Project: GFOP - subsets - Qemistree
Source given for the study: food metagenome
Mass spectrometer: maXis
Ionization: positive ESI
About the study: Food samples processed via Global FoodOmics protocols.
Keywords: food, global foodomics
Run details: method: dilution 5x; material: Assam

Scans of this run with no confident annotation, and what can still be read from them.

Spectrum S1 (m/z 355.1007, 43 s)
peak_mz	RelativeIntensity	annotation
158.0813	59.8
163.0398	100.0	C9H7O3+
164.0441	9.2
175.1099	7.0
177.0170	6.1
181.0712	12.4	C6H13O6+
192.0401	8.2
193.0477	4.6
273.0520	8.2
355.1049	8.7	precursor
Annotation?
[M+H]+ of C16H18O9; best candidate, uncertain: Chlorogenic Acid, O=C(C=Cc1ccc(O)c(O)c1)OC1CC(O)(C(=O)O)CC(O)C1O. A better scan would help confirm this.
Candidates for C16H18O9 [M+H]+, with the chance of each: 67% Chlorogenic Acid, O=C(C=Cc1ccc(O)c(O)c1)OC1CC(O)(C(=O)O)CC(O)C1O; 3% Cryptochlorogenic acid, O=C(C=Cc1ccc(O)c(O)c1)OC1C(O)CC(O)(C(=O)O)CC1O; 30% not listed

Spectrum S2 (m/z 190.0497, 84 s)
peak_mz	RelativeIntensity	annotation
89.0392	4.0	C7H5+
112.0786	6.7
116.0507	28.0	C8H6N+ (loss of C2H2O3)
144.0453	30.8	C9H6NO+ (loss of CH2O2)
144.0993	6.8
162.0554	100.0	C9H8NO2+ (loss of CO)
163.0652	5.7
Identity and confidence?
Likely Kynurenic acid, O=C(O)c1cc(=O)c2ccccc2[nH]1 (C10H7NO3, [M+H]+). Likely class: Quinolines and derivatives.
Candidates for C10H7NO3 [M+H]+, with the chance of each: 78% Kynurenic acid, O=C(O)c1cc(=O)c2ccccc2[nH]1; 5% 8-hydroxy-2-quinolinecarboxylic acid, O=C(O)c1ccc2cccc(O)c2n1; 17% not listed

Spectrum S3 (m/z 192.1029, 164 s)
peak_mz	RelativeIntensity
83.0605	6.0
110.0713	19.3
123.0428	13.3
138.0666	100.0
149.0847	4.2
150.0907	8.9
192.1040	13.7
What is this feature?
Tentative composition C11H14NO2+. A better scan would help confirm this.

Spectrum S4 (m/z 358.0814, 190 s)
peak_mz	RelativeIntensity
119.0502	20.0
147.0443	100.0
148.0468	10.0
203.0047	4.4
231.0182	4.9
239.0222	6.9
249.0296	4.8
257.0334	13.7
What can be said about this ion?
Formula: undetermined. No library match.

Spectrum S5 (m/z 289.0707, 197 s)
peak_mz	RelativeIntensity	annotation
123.0433	5.3	C7H7O2+
139.0398	100.0	C7H7O3+
140.0439	8.1
153.0207	10.8
163.0408	6.6
164.9854	6.9
182.9960	6.4
205.0457	6.6
244.9979	12.9
263.0057	17.8
Annotation?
C15H13O6+; most likely C15H12O6 as [M+H]+. No structure assigned. A better scan would help confirm this.
Candidates, with the chance of each: 5% 4-(5,7-dihydroxy-2H-chromen-3-yl)benzene-1,2,3-triol, Oc1cc(O)c2c(c1)OCC(c1ccc(O)c(O)c1O)=C2 as [M+H]+; 3% Oc1ccc2c(c1)OC1c3c(O)cc(O)cc3OC2C1O as [M+H]+; 3% Epigallocatechin, Oc1cc(O)c2c(c1)OC(c1cc(O)c(O)c(O)c1)C(O)C2 as [M+H-H2O]+; 89% not listed

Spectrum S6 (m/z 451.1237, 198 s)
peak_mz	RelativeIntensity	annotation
121.0288	100.0	C7H5O2+
153.0188	17.9	C7H5O4+
163.0386	30.1	C9H7O3+
165.0180	19.6	C8H5O4+
195.0285	59.9	C9H7O5+
205.0491	19.6	C11H9O4+
219.0290	44.8	C11H7O5+
249.0403	16.1	C12H9O6+
261.0396	24.7	C13H9O6+
297.0623	17.3	C13H13O8+
Which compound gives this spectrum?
[M+H]+ of C21H22O11; best candidate, uncertain: 6C-glucosyl-2-hydroxynaringenin, O=C(CC(=O)c1c(O)cc(O)c(C2OC(CO)C(O)C(O)C2O)c1O)c1ccc(O)cc1.
Candidates for C21H22O11 [M+H]+, with the chance of each: 56% 6C-glucosyl-2-hydroxynaringenin, O=C(CC(=O)c1c(O)cc(O)c(C2OC(CO)C(O)C(O)C2O)c1O)c1ccc(O)cc1; 5% O=C1CC(O)(c2ccc(O)cc2)Oc2c1c(O)cc(O)c2C1OC(CO)C(O)C(O)C1O; 39% not listed

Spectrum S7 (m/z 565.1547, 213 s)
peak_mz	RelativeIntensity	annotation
295.0600	33.9	C17H11O5+
325.0700	58.1	C18H13O6+
337.0701	42.7	C19H13O6+
349.0706	38.3
355.0815	29.4	C19H15O7+
379.0811	100.0
391.0806	68.8
409.0915	97.8
427.1021	69.9	C22H19O9+
511.1233	45.8	C26H23O11+ (loss of 3 H2O)
Best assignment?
Ion formula C26H29O14+; adduct and structure open.

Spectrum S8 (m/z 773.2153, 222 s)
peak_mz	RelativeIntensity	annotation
145.0489	7.2	C6H9O4+
153.0187	14.7	C7H5O4+
163.0406	4.9
195.0860	8.7	C7H15O6+
303.0500	100.0	C15H11O7+
304.0537	19.8
Identity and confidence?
Tentatively Peruvianoside III, CC1OC(OCC2OC(Oc3c(-c4ccc(O)c(O)c4)oc4cc(O)cc(O)c4c3=O)C(OC3OC(CO)C(O)C(O)C3O)C(O)C2O)C(O)C(O)C1O or a related isomer (C33H40O21, [M+H]+). Likely class: Flavonoids.

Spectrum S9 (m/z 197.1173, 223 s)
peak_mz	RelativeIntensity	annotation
91.0554	28.4
105.0707	55.3	C8H9+ (loss of C3H8O3)
107.0865	38.9	C8H11+ (loss of C3H6O3)
110.0718	15.3
123.0425	15.5
133.1012	100.0	C10H13+ (loss of CH2O2 + H2O)
138.0665	72.0
161.0958	26.6	C11H13O+ (loss of 2 H2O)
179.1065	36.3	C11H15O2+ (loss of H2O)
195.0866	19.9
Which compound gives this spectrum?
Likely Loliolide, CC1(C)CC(O)CC2(C)OC(=O)C=C12 (C11H16O3, [M+H]+).
Candidates for C11H16O3 [M+H]+, with the chance of each: 86% Loliolide, CC1(C)CC(O)CC2(C)OC(=O)C=C12; 14% not listed

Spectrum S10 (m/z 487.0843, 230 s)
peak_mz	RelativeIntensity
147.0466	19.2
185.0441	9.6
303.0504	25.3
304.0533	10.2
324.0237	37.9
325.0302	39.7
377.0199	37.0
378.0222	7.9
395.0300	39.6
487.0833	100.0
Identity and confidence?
Ion formula C21H20NaO12+; adduct and structure open.

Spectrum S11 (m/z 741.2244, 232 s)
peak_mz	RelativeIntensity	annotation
287.0547	100.0	C15H11O6+
288.0585	17.9
433.1128	57.7	C21H21O10+
434.1157	14.9
What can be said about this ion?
Tentatively CC1OC(Oc2c(-c3ccc(O)cc3)oc3cc(OC4OC(CO)C(O)C(O)C4OC4OC(C)C(O)C(O)C4O)cc(O)c3c2=O)C(O)C(O)C1O or a related isomer (C33H40O19, [M+H]+). Likely class: Flavonoids.
Candidates for C33H40O19 [M+H]+, with the chance of each: 13% CC1OC(Oc2cc(O)c3c(=O)c(OC4OC(C)C(O)C(O)C4OC4OC(CO)C(O)C(O)C4O)c(-c4ccc(O)cc4)oc3c2)C(O)C(O)C1O; 13% CC1OC(Oc2cc(O)c3c(=O)c(OC4OC(C)C(OC5OC(CO)C(O)C(O)C5O)C(O)C4O)c(-c4ccc(O)cc4)oc3c2)C(O)C(O)C1O; 8% Kaempferol-3-Glucoside-2''-Rhamnoside-7-Rhamnoside, CC1OC(Oc2cc(O)c3c(=O)c(OC4OC(CO)C(O)C(O)C4OC4OC(C)C(O)C(O)C4O)c(-c4ccc(O)cc4)oc3c2)C(O)C(O)C1O; 8% CC1OC(Oc2c(-c3ccc(O)cc3)oc3cc(OC4OC(CO)C(O)C(O)C4OC4OC(C)C(O)C(O)C4O)cc(O)c3c2=O)C(O)C(O)C1O; 58% not listed

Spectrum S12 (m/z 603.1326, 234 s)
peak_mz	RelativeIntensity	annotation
139.0389	100.0	C7H7O3+
140.0428	6.0
153.0189	4.6	C7H5O4+
261.0385	8.8	C13H9O6+
273.0390	20.8	C14H9O6+
274.0394	4.1
309.0394	5.6	C17H9O6+
365.0655	25.5	C20H13O7+
366.0680	6.9
411.0699	11.6	C21H15O9+
Annotation?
C28H27O15+; most likely C28H26O15 as [M+H]+. No structure assigned. Likely class: Flavonoids.

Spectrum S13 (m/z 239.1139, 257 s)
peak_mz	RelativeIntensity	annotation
126.0667	17.5	C5H8N3O+
139.0383	12.9
152.0665	7.8
153.0555	5.3	C8H9O3+ (loss of C2H6N4)
154.0609	19.7	C6H8N3O2+ (loss of C4H7NO)
196.0590	56.3	C7H8N4O3+•
197.0603	4.4
210.0748	5.4
211.0822	100.0	C8H11N4O3+ (loss of C2H4)
212.0858	9.4
What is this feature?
[M+H]+ of C10H14N4O3; best candidate, uncertain: 8-Ethoxycaffeine, CCOc1nc2c(c(=O)n(C)c(=O)n2C)n1C. Likely class: Imidazopyrimidines.
Candidates for C10H14N4O3 [M+H]+, with the chance of each: 69% 8-Ethoxycaffeine, CCOc1nc2c(c(=O)n(C)c(=O)n2C)n1C; 31% not listed

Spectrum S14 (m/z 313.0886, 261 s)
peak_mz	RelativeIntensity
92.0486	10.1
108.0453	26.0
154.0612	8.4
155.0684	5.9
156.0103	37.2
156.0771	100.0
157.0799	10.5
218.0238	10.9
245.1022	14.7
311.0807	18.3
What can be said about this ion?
Fragments with one fitting formula: 154.0612 C6H8N3O2+, 108.0453 C6H6NO+. Formula: undetermined. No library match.

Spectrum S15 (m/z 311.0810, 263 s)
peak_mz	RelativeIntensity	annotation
92.0505	20.6	C6H6N+ (*c1ccc(N)cc1)
108.0450	33.2	C6H6NO+
154.0612	11.9	C6H8N3O2+ (*Nc1cc(OC)nc(OC)n1)
155.0691	7.7
156.0116	35.7	C6H6NO2S+ (*S(=O)(=O)c1ccc(N)cc1)
156.0769	100.0	C6H10N3O2+ (*Nc1cc(OC)nc(OC)n1)
173.0585	7.8
218.0229	7.7	C6H8N3O4S+ (*S(=O)(=O)Nc1cc(OC)nc(OC)n1)
245.1034	9.6	C12H13N4O2+ (loss of H2O2S)
311.0811	16.9	precursor
Identity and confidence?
Likely Sulfadimethoxine, COc1cc(NS(=O)(=O)c2ccc(N)cc2)nc(OC)n1 (C12H14N4O4S, [M+H]+).
Candidates for C12H14N4O4S [M+H]+, with the chance of each: 79% Sulfadimethoxine, COc1cc(NS(=O)(=O)c2ccc(N)cc2)nc(OC)n1; 9% sulphamoprine, COc1cc(OC)nc(NS(=O)(=O)c2ccc(N)cc2)n1; 5% Sulfadoxine, COc1ncnc(NS(=O)(=O)c2ccc(N)cc2)c1OC; 7% not listed

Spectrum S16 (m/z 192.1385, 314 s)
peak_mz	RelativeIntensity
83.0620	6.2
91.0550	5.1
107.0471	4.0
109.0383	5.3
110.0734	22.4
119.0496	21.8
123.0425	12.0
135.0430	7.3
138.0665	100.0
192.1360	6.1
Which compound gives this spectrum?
Tentative composition C12H18NO+. Some main peaks are unassigned, so the spectrum may be mixed.

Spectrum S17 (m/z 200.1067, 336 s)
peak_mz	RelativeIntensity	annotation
80.0512	5.1
106.0642	15.8
107.0715	12.0
108.0455	13.6	C6H6NO+ (loss of C7H8)
109.0520	100.0	C6H7NO+•
110.0558	5.1
185.0831	5.9
200.1060	31.5	precursor
Which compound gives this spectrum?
C13H14NO+; most likely C13H13NO as [M+H]+. No structure assigned. Likely class: Benzene and substituted derivatives. A better scan would help confirm this.

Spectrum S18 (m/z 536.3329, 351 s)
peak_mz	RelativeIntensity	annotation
104.1082	16.9	C5H14NO+
125.0012	6.0
184.0727	100.0	C5H15NO4P+
185.0786	6.5
518.3224	11.9	C26H49NO7P+ (loss of H2O)
534.3152	20.1
What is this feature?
Likely the lipid PC 18:1 (C26H50NO8P, [M+H]+).

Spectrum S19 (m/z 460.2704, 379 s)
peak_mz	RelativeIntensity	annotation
107.0855	4.5	C8H11+
119.0855	100.0	C9H11+
120.0901	11.0
129.0569	5.3
133.0656	6.1	C9H9O+
135.0808	49.5	C9H11O+
415.2133	6.5	C24H31O6+ (loss of C2H7N)
Which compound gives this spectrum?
Tentative composition C26H38NO6+. A better scan would help confirm this.

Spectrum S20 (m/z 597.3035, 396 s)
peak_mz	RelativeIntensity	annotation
95.0840	4.4
98.9849	6.6	H4O4P+
109.1007	5.2	C8H13+
123.1171	5.6	C9H15+
155.0104	22.2	C3H8O5P+
245.2249	4.1
263.2358	6.4
335.0730	5.2	C9H20O11P+
337.2746	100.0	C21H37O3+
338.2757	27.3
Best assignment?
A weak lead: LPI 18:2, C27H49O12P, [M+H]+.

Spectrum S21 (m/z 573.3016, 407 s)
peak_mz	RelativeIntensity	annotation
155.0114	14.0	C3H8O5P+
239.2360	4.6	C16H31O+
261.0370	4.2	C6H14O9P+
313.2739	100.0	C19H37O3+
314.2767	23.7
Best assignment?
Likely the lipid LPI 16:0 (C25H49O12P, [M+H]+).

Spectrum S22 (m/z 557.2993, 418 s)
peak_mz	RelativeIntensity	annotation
95.0861	6.8	C7H11+
109.1023	10.8	C8H13+
123.1187	8.1
190.9996	6.8
221.2250	9.1
239.2359	67.3
240.2402	12.9
257.2482	9.6	C16H33O2+
313.2734	100.0	C19H37O3+
314.2773	14.1
What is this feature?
A weak lead: SQMG 16:0, C25H48O11S, [M+H]+. Another ion of the same compound would help confirm this.

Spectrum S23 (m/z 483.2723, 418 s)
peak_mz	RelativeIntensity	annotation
97.1015	4.4	C7H13+
98.9841	11.7	H4O4P+
155.0127	18.8
311.2581	100.0	C19H35O3+
312.2612	26.9
313.2713	23.0
Annotation?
A weak lead: LPG 16:1, C22H43O9P, [M+H]+.

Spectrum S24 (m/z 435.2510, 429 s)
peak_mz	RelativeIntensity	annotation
95.0861	32.0	C7H11+
98.9847	39.0	H4O4P+
109.1021	15.8	C8H13+
147.1152	12.4
155.0107	52.5	C3H8O5P+
173.0214	26.7	C3H10O6P+
245.2290	13.2
263.2372	40.6	C18H31O+
337.2733	100.0	C21H37O3+ (loss of H3PO4)
338.2750	26.5
What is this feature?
Likely the lipid LPA 18:2 (C21H39O7P, [M+H]+).

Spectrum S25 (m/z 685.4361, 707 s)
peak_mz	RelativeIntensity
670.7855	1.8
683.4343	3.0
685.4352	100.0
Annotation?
Ion formula C42H63NaO4P+; adduct and structure open. Another ion of the same compound would help confirm this.

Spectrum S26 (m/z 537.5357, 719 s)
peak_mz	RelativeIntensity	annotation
281.2957	13.7	C18H37N2+
282.2793	100.0	C18H36NO+
283.2830	19.4
299.3055	23.1	C18H39N2O+
300.3062	5.5
Which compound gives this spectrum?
Tentatively N-[2-(hexadecanoylamino)ethyl]hexadecanamide, CCCCCCCCCCCCCCCC(=O)NCCNC(=O)CCCCCCCCCCCCCCC or a related isomer (C34H68N2O2, [M+H]+). Likely class: Fatty Acyls.
Candidates for C34H68N2O2 [M+H]+, with the chance of each: 68% N-[2-(hexadecanoylamino)ethyl]hexadecanamide, CCCCCCCCCCCCCCCC(=O)NCCNC(=O)CCCCCCCCCCCCCCC; 32% not listed

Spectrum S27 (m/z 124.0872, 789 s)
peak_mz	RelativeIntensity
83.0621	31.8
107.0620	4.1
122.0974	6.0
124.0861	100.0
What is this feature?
Ion formula C6H10N3+; adduct and structure open.

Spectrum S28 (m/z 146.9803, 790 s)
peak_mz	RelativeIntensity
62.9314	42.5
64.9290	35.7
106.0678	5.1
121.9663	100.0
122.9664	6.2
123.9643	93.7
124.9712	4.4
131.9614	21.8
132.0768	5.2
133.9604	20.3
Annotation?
Likely inorganic or metal-containing ion.

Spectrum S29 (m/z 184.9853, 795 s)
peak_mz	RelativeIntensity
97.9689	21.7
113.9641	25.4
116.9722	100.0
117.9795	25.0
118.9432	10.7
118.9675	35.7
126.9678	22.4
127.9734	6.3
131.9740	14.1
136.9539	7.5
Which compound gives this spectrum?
Likely inorganic or metal-containing ion.
